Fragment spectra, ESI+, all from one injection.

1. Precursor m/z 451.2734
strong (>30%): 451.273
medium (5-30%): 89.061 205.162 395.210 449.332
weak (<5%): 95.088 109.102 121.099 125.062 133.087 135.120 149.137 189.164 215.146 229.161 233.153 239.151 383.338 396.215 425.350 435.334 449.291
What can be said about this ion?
Neutral losses: C4H8 to 395.210. Fragments with one fitting formula: 149.137 C5H17N4O+, 109.102 C8H13+. Elutes at 7.9 min.

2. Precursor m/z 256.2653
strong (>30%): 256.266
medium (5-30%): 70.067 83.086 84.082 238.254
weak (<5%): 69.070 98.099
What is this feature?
Ion formula C16H34NO+; adduct and structure open. This scan alone may not settle the call. Elutes at 8.7 min.

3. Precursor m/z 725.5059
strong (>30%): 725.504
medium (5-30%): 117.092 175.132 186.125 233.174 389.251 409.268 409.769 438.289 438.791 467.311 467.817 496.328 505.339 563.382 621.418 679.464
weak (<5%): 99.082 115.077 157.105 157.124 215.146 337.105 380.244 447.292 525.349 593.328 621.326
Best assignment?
Neutral losses: C2H6O to 679.464. Fragments with one fitting formula: 117.092 C6H13O2+, 99.082 C6H11O+. Elutes at 9.2 min.

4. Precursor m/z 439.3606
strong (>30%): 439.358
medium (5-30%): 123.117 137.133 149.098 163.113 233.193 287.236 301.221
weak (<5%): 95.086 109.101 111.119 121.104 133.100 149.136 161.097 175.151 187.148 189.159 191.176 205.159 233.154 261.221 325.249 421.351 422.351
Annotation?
Tentative composition C30H47O2+. (p = 0.65). Elutes at 9.1 min.
Fragment ions: m/z 95.086 C7H11+; m/z 109.101 C8H13+; m/z 123.117 C9H15+; m/z 133.100 C10H13+; m/z 137.133 C10H17+; m/z 161.097 C11H13O+; m/z 163.113 C11H15O+; m/z 187.148 C14H19+; m/z 205.159 C14H21O+; m/z 233.154 C15H21O2+; m/z 261.221 C18H29O+; m/z 287.236 C20H31O+; m/z 325.249 C23H33O+; m/z 439.358 C30H47O2+ precursor
Possible structures for C30H46O2 [M+H]+ (probability): 13% Olean-12-ene-3,11-dione, CC1(C)CCC2(C)CCC3(C)C(=CC(=O)C4C5(C)CCC(=O)C(C)(C)C5CCC43C)C2C1; 4% CC1CCC2(C)CCC3(C)C(=CC(=O)C4C5(C)CCC(=O)C(C)(C)C5CCC43C)C2C1C; 3% CC1(C)C=C2C3CC(=O)C4C5(C)CCC(=O)C(C)(C)C5CCC4(C)C3(C)CCC2(C)CC1; 80% other

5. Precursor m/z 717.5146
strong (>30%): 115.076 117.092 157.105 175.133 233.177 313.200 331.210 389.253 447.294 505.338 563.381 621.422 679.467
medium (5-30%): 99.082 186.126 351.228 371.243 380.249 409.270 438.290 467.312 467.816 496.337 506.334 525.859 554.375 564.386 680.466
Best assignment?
Fragments with one fitting formula: 117.092 C6H13O2+. Elutes at 9.2 min.

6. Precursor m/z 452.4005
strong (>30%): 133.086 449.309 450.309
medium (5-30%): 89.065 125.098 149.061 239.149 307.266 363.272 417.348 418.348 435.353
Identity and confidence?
Tentative composition C24H54NO6+. This scan alone may not settle the call. Some main peaks are unassigned, so the spectrum may be mixed. Elutes at 8.1 min.

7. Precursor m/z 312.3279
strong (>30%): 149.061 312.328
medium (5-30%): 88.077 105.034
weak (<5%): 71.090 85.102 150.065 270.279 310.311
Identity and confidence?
Ion formula C20H42NO+; adduct and structure open. This scan alone may not settle the call. Elutes at 8.9 min.

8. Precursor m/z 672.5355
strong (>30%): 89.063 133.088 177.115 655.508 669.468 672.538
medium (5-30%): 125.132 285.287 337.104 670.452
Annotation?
Tentative composition C38H74NO8+. This scan alone may not settle the call. (p = 0.72). Elutes at 8.0 min.
Fragment ions: m/z 125.132 C9H17+; m/z 655.508 C38H71O8+ (loss of NH3); m/z 672.538 C38H74NO8+ precursor

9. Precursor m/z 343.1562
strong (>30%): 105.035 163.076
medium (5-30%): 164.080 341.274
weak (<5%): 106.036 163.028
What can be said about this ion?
[M+H]+ of C20H22O5; best candidate, uncertain: Di(propylene glycol) dibenzoate, CC(COCC(C)OC(=O)c1ccccc1)OC(=O)c1ccccc1. Class: Benzene and substituted derivatives. (p = 0.61). Elutes at 8.8 min.
Fragment ions: m/z 105.035 C7H5O+; m/z 163.076 C10H11O2+
Possible structures for C20H22O5 [M+H]+ (probability): 61% Di(propylene glycol) dibenzoate, CC(COCC(C)OC(=O)c1ccccc1)OC(=O)c1ccccc1; 11% 2-(2-benzoyloxypropoxy)propyl benzoate, CC(COC(=O)c1ccccc1)OCC(C)OC(=O)c1ccccc1; 10% 3-(3-benzoyloxypropoxy)propyl benzoate, O=C(OCCCOCCCOC(=O)c1ccccc1)c1ccccc1; 9% 2-(1-benzoyloxypropan-2-yloxy)propyl benzoate, CC(COC(=O)c1ccccc1)OC(C)COC(=O)c1ccccc1; 9% other

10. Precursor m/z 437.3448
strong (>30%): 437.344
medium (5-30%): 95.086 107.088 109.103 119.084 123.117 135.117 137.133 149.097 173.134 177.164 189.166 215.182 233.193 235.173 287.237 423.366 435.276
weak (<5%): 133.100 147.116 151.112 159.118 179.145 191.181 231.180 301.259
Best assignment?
Ion C30H45O2+, likely [M+H]+ of C30H44O2; structure open. This scan alone may not settle the call. (p = 0.70). Elutes at 8.9 min.
Fragment ions: m/z 95.086 C7H11+; m/z 119.084 C9H11+; m/z 123.117 C9H15+; m/z 133.100 C10H13+; m/z 135.117 C10H15+; m/z 137.133 C10H17+; m/z 147.116 C11H15+; m/z 149.097 C10H13O+; m/z 151.112 C10H15O+; m/z 177.164 C13H21+; m/z 287.237 C20H31O+; m/z 437.344 C30H45O2+ precursor
Possible structures for C30H44O2 [M+H]+ (probability): 10% CC1CCC2(C)CCC3(C)C(=CC(=O)C4C5(C)C=CC(=O)C(C)(C)C5CCC43C)C2C1C (in silico); 9% CC1(C)CCC2(C)CCC3(C)C(=CC(=O)C4C5(C)C=CC(=O)C(C)(C)C5CCC43C)C2C1 (in silico); 81% other

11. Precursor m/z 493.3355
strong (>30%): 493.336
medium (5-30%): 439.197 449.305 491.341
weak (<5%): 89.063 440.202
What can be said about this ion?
Tentative composition C29H46N2NaO3+. Another ion of the same compound would help confirm this. Elutes at 8.0 min.

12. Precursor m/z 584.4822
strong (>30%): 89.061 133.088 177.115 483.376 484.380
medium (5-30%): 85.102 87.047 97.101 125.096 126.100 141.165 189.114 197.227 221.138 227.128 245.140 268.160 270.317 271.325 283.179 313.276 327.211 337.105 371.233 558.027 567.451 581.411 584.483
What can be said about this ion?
Neutral losses: NH3 to 567.451. Fragments with one fitting formula: 97.101 C7H13+, 85.102 C6H13+. Elutes at 7.9 min.

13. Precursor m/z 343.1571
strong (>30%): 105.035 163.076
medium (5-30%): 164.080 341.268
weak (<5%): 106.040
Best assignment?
Ion C20H23O5+, likely [M+H]+ of C20H22O5; structure open. Class: Benzene and substituted derivatives. This scan alone may not settle the call. (p = 0.84). Elutes at 8.5 min.
Fragment ions: m/z 163.076 C10H11O2+
Possible structures for C20H22O5 [M+H]+ (probability): 30% Di(propylene glycol) dibenzoate, CC(COCC(C)OC(=O)c1ccccc1)OC(=O)c1ccccc1; 17% 3-(3-benzoyloxypropoxy)propyl benzoate, O=C(OCCCOCCCOC(=O)c1ccccc1)c1ccccc1; 11% 2-(2-benzoyloxypropoxy)propyl benzoate, CC(COC(=O)c1ccccc1)OCC(C)OC(=O)c1ccccc1; 7% 3-(2-benzoyloxypropoxy)propyl benzoate, CC(COCCCOC(=O)c1ccccc1)OC(=O)c1ccccc1; 35% other

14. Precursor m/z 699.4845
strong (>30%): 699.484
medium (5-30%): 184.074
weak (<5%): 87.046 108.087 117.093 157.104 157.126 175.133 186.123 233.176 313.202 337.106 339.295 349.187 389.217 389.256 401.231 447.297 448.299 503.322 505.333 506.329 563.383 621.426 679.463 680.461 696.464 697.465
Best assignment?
Tentatively the lipid PC 30:4 (C38H68NO8P, [M+H]+). What was isolated is the M+1 isotope of that ion. (p = 0.54). Elutes at 9.0 min.

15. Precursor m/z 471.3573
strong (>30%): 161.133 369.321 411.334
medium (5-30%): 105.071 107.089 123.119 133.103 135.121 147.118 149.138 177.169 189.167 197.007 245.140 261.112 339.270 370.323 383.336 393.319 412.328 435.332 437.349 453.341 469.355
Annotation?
Tentative composition C29H47N2O3+. This scan alone may not settle the call. (p = 0.86). Elutes at 8.0 min.
Fragment ions: m/z 105.071 C8H9+; m/z 147.118 C11H15+; m/z 161.133 C12H17+; m/z 339.270 C24H35O+; m/z 411.334 C27H43N2O+ (loss of C2H4O2); m/z 435.332 C29H43N2O+ (loss of 2 H2O); m/z 453.341 C29H45N2O2+ (loss of H2O)

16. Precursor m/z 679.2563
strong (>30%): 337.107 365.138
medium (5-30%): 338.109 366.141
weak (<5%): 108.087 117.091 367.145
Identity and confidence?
Ranked ion formulas (unconfirmed): C40H39O10+ (90% of fragment height); C31H44NaO15+ (92% of fragment height). Elutes at 9.0 min.

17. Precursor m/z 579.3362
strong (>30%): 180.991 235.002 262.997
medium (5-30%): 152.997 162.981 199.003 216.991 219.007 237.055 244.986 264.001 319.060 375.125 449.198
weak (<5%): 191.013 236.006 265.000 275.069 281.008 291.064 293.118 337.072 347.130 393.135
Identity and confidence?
Tentative composition C28H52O10P+. This scan alone may not settle the call. Elutes at 8.2 min.

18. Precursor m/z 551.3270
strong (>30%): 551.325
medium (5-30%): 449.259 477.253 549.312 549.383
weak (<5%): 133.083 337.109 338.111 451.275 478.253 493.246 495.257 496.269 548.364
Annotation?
Ion C33H44FN2O4+, likely [M+H]+ of C33H43FN2O4; structure open. This scan alone may not settle the call. (p = 0.71). Elutes at 8.4 min.
Fragment ions: m/z 477.253 C29H34FN2O3+ (loss of C4H10O); m/z 493.246 C29H34FN2O4+ (loss of C4H10); m/z 551.325 C33H44FN2O4+ precursor
Possible structures for C33H43FN2O4 [M+H]+ (probability): 27% Cc1nc2c(cc(C3CCC(C)(C)CC3)n2C)c(-c2cc(F)c3c(c2C)CCCO3)c1C(OC(C)(C)C)C(=O)O; 73% other

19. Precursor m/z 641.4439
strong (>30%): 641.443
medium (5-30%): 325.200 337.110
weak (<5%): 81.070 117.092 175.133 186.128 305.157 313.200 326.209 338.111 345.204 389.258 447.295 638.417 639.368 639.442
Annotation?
Fragments with one fitting formula: 117.092 C6H13O2+, 81.070 C6H9+. Elutes at 8.6 min.

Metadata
Source: Homo sapiens
Instrument: maXis
Study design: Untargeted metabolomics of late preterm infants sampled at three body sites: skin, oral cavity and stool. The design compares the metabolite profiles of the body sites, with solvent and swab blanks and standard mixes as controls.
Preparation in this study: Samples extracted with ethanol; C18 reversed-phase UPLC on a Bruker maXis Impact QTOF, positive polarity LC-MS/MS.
Method: C18 RP-UPLC maXis Impact positive mode
Material: oral cavity swab
Clinical group: healthy late preterm infant
